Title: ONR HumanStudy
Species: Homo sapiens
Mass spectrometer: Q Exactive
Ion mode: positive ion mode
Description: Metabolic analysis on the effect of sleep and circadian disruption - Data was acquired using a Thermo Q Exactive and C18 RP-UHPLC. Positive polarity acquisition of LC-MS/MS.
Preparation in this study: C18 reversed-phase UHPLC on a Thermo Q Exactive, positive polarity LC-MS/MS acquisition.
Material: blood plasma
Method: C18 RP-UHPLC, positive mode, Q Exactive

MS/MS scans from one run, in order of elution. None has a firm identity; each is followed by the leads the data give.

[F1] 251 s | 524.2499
{"masses": [104.107, 184.073, 215.110, 267.174, 268.181, 285.184, 286.188, 331.190, 332.192, 461.218], "heights": [143, 178, 127, 374, 86, 1000, 273, 535, 142, 164], "annotation": ["", "C9H12O4+•", "", "C19H23O+", "", "C19H25O2+", "", "C20H27O4+", "", "C25H33O8+"]}
Assignment: C26H38NO10+; most likely C26H34O10 as [M+NH4]+. No structure assigned. Class: Prenol lipids.

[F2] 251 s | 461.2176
{"masses": [133.066, 173.061, 197.099, 215.110, 225.131, 243.140, 267.173, 268.181, 285.184, 286.192], "heights": [41, 99, 205, 236, 183, 113, 736, 171, 1000, 203], "annotation": ["", "", "", "", "", "", "C19H23O+", "C19H24O+•", "C19H25O2+", "C19H26O2+•"]}
Assignment: C25H33O8+; most likely C25H32O8 as [M+H]+. No structure assigned.

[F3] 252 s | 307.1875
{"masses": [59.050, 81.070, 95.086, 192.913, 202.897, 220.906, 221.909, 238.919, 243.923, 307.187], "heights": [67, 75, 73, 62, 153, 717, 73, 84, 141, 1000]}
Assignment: Fragments with one fitting formula: 95.086 C7H11+, 81.070 C6H9+, 59.050 C3H7O+.

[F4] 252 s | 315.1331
{"masses": [81.070, 95.086, 102.092, 123.118, 164.070, 165.075, 232.931, 253.136, 273.086, 279.234], "heights": [105, 235, 82, 68, 1000, 67, 168, 132, 605, 67], "annotation": ["C6H9+", "C7H11+", "C5H12NO+", "", "C9H10NO2+", "", "", "", "C14H13N2O4+", ""]}
Assignment: C17H19N2O4+; most likely C17H18N2O4 as [M+H]+. No structure assigned. This scan alone may not settle the call.

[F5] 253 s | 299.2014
{"masses": [57.071, 81.071, 83.086, 95.086, 109.066, 109.102, 133.103, 145.102, 240.235, 299.202], "heights": [104, 328, 114, 245, 85, 111, 117, 90, 149, 1000], "annotation": ["C4H9+", "C6H9+", "C6H11+", "C7H11+", "C7H9O+", "", "", "C11H13+", "", "C20H27O2+ precursor"]}
Assignment: Tentative composition C20H27O2+.

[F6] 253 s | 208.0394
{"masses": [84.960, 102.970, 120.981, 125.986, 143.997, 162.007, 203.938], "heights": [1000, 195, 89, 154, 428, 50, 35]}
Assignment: Probably not a sample metabolite as such: calcium adduct ion, CaC7H10N3O2+.

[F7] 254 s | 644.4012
{"masses": [135.118, 157.086, 189.166, 201.167, 215.183, 323.277, 397.309, 398.313, 415.321, 416.323], "heights": [106, 383, 95, 116, 125, 89, 424, 164, 1000, 341], "annotation": ["", "C8H13O3+", "", "", "", "", "", "", "C27H43O3+", ""]}
Assignment: Tentative composition C33H58NO11+. Another ion of the same compound would help confirm this.

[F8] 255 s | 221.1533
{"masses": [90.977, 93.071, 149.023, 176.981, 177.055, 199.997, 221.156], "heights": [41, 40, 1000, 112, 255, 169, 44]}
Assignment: Composition C14H21O2+; not identified further. This scan alone may not settle the call. Some main peaks are unassigned, so the spectrum may be mixed.

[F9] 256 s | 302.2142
{"masses": [69.070, 81.070, 83.086, 95.085, 109.101, 133.101, 165.164, 189.164, 207.174, 285.187], "heights": [164, 346, 171, 415, 389, 204, 1000, 662, 396, 196], "annotation": ["C5H9+", "C6H9+", "C6H11+", "C7H11+", "C8H13+", "C10H13+", "C12H21+", "C14H21+", "C14H23O+", "C16H29O2S+"]}
Assignment: Tentative composition C16H32NO2S+.

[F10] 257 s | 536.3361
{"masses": [60.081, 86.096, 104.107, 125.001, 184.073, 185.078, 518.326, 519.334], "heights": [54, 143, 850, 35, 1000, 53, 131, 32], "annotation": ["C3H10N+", "C5H12N+", "C5H14NO+", "", "C5H15NO4P+", "", "C26H49NO7P+", ""]}
Assignment: Tentatively the lipid LPC 18:2;O (C26H50NO8P, [M+H]+).

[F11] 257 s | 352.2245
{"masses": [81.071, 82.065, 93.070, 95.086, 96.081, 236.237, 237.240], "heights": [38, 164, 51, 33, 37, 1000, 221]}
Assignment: Composition C16H35NO5P+; not identified further.

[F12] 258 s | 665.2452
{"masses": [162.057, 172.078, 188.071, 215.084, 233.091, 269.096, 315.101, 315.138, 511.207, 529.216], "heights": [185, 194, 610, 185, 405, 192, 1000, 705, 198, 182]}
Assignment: No confident match or formula.

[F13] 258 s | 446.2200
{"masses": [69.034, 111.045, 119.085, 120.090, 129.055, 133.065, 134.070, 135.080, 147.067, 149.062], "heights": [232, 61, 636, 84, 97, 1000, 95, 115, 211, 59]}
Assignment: Fragments with one fitting formula: 129.055 C6H9O3+, 119.085 C9H11+.

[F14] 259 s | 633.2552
{"masses": [190.087, 205.097, 255.113, 271.148, 299.138, 300.141, 301.122, 427.150, 429.165, 633.255], "heights": [58, 104, 121, 57, 1000, 239, 55, 70, 75, 171], "annotation": ["C11H12NO2+", "C11H13N2O2+", "C15H15N2O2+", "", "C17H19N2O3+", "", "C21H17O2+", "C22H23N2O7+", "C22H25N2O7+", "C33H37N4O9+ precursor"]}
Assignment: Tentative composition C33H37N4O9+.

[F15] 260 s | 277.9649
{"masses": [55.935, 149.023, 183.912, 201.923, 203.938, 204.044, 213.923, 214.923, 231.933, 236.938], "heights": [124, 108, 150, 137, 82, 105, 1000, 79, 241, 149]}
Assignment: Reads as inorganic or metal-containing ion.

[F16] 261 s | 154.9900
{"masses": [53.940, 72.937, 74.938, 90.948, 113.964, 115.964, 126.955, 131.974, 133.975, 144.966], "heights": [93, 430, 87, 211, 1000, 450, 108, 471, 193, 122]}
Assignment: Reads as inorganic or metal-containing ion.

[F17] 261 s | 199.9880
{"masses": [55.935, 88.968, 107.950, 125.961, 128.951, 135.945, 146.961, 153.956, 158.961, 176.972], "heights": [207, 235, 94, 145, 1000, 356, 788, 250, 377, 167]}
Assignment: Reads as inorganic or metal-containing ion.

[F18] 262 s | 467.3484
{"masses": [76.039, 158.081, 175.148, 201.164, 215.180, 321.257, 339.268, 414.300, 415.304, 432.311], "heights": [214, 112, 81, 131, 86, 137, 220, 1000, 355, 164], "annotation": ["C2H6NO2+", "C7H12NO3+", "C13H19+", "C15H21+", "C16H23+", "C24H33+", "C24H35O+", "C26H40NO3+", "", "C26H42NO4+"]}
Assignment: [M+NH4]+ of C26H43NO5; probably Glycoursodeoxycholic acid, CC(CCC(=O)NCC(=O)O)C1CCC2C3C(O)CC4CC(O)CCC4(C)C3CCC12C or a near isomer. Class: Steroids and steroid derivatives.

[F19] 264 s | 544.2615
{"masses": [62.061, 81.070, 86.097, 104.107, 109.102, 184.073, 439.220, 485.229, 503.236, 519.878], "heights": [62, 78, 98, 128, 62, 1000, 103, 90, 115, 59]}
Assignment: Fragments with one fitting formula: 109.102 C8H13+, 104.107 C5H14NO+, 86.097 C5H12N+, 81.070 C6H9+, 62.061 C2H8NO+.

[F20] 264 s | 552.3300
{"masses": [60.082, 86.097, 89.060, 104.107, 173.943, 184.073, 423.917, 530.126], "heights": [61, 248, 41, 778, 38, 1000, 42, 40], "annotation": ["C3H10N+", "C5H12N+", "C4H9O2+", "C5H14NO+", "", "C5H15NO4P+", "", ""]}
Assignment: Tentatively the lipid LPC 18:2;O2 (C26H50NO9P, [M+H]+).

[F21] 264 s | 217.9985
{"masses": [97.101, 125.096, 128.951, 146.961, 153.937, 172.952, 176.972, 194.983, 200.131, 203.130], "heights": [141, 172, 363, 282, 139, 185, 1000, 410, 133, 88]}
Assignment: Reads as inorganic or metal-containing ion.

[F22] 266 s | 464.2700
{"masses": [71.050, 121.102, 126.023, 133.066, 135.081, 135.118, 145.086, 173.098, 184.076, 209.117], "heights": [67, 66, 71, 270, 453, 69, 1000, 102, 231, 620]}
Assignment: Fragments with one fitting formula: 135.118 C10H15+, 135.081 C9H11O+, 71.050 C4H7O+.

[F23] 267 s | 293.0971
{"masses": [88.040, 95.086, 115.965, 123.118, 132.066, 135.119, 136.010, 137.005, 160.060, 161.065], "heights": [49, 53, 52, 43, 528, 40, 45, 136, 1000, 45], "annotation": ["C3H6NO2+", "C7H11+", "", "", "C5H10NO3+", "", "", "", "C6H10NO4+", ""]}
Assignment: Likely EDTA, O=C(O)CN(CCN(CC(=O)O)CC(=O)O)CC(=O)O (C10H16N2O8, [M+H]+).
Candidates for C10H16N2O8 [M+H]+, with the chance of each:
- EDTA, O=C(O)CN(CCN(CC(=O)O)CC(=O)O)CC(=O)O, p=0.71
- something else, p=0.29

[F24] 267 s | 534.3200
{"masses": [60.081, 69.071, 86.097, 95.086, 104.107, 105.112, 125.001, 184.044, 184.073, 388.948], "heights": [51, 47, 172, 97, 884, 57, 57, 50, 1000, 60], "annotation": ["C3H10N+", "C5H9+", "C5H12N+", "C7H11+", "C5H14NO+", "", "", "", "C5H15NO4P+", ""]}
Assignment: Probably PC 18:2, C26H48NO8P, as [M+H]+.

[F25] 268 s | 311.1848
{"masses": [57.070, 73.029, 156.078, 209.117, 210.124, 237.112, 238.120, 255.127, 269.112, 287.118], "heights": [169, 98, 64, 1000, 135, 754, 113, 108, 165, 57], "annotation": ["C4H9+", "C3H5O2+", "", "C12H17O3+", "C12H18O3+•", "C13H17O4+", "C13H18O4+•", "", "", ""]}
Assignment: C17H27O5+; most likely C17H26O5 as [M+H]+. No structure assigned.

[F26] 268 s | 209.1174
{"masses": [56.965, 57.070, 84.960, 102.970, 135.044, 139.039, 143.997, 153.055, 154.058, 209.117], "heights": [63, 94, 235, 52, 170, 314, 124, 451, 50, 1000], "annotation": ["", "C4H9+", "", "", "C8H7O2+", "C7H7O3+", "", "C8H9O3+", "", "C12H17O3+ precursor"]}
Assignment: Tentative composition C12H17O3+. Possibly formed in the source.

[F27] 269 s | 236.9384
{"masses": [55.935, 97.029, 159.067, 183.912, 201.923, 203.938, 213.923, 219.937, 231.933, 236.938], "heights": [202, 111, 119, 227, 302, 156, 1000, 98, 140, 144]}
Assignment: Reads as inorganic or metal-containing ion.

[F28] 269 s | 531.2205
{"masses": [199.024, 309.182, 310.185, 355.148, 355.188, 356.191, 485.214, 531.220], "heights": [41, 347, 84, 38, 802, 202, 67, 1000], "annotation": ["C8H7O6+", "C19H26NaO2+", "", "", "C20H28NaO4+", "", "C25H34NaO8+", "C26H36NaO10+ precursor"]}
Assignment: C26H36NaO10+; most likely C26H36O10 as [M+Na]+. No structure assigned.

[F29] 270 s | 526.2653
{"masses": [85.028, 141.018, 191.107, 205.122, 217.122, 245.153, 287.200, 288.203, 463.232, 464.236], "heights": [124, 476, 526, 499, 109, 221, 1000, 242, 478, 159], "annotation": ["C4H5O2+", "C6H5O4+", "C12H15O2+", "C13H17O2+", "C14H17O2+", "C16H21O2+", "C19H27O2+", "", "C25H35O8+", ""]}
Assignment: C26H40NO10+; most likely C26H36O10 as [M+NH4]+. No structure assigned.

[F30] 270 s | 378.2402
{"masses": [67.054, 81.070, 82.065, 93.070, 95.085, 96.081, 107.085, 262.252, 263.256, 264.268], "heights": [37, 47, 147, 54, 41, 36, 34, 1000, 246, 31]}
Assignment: Composition C18H37NO5P+; not identified further.

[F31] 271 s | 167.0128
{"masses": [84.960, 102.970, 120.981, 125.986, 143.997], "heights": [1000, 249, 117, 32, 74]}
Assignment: Reads as inorganic or metal-containing ion.

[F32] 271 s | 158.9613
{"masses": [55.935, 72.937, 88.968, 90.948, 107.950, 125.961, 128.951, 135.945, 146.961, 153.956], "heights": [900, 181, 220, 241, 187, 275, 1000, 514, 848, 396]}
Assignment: Reads as inorganic or metal-containing ion.

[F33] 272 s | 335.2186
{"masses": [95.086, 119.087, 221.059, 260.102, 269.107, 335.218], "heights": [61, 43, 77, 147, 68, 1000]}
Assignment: Tentative composition C18H32NaO4+. This scan alone may not settle the call.

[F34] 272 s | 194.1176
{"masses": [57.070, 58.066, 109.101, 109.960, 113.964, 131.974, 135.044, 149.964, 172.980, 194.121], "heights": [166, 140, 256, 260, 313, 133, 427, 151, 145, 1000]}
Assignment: Neutral losses: C3H9N to 135.044. Fragments with one fitting formula: 109.101 C8H13+, 58.066 C3H8N+, 57.070 C4H9+.
